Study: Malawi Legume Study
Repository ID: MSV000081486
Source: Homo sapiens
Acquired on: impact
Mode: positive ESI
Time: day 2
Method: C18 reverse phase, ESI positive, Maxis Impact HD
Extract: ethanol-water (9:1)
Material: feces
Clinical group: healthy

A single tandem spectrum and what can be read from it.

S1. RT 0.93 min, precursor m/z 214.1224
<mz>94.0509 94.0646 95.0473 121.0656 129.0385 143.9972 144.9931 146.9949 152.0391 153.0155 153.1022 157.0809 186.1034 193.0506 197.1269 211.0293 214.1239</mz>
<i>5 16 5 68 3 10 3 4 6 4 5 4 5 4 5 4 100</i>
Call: Tentative composition C14H16NO+.
Structure candidates for C14H15NO [M+H]+, most likely first: N-[(4-methoxyphenyl)methyl]aniline, COc1ccc(CNc2ccccc2)cc1 (0.13); other (0.87)
Peak assignments: m/z 94.0646 C6H8N+; m/z 121.0656 C8H9O+ (C6H7N lost); m/z 214.1239 precursor
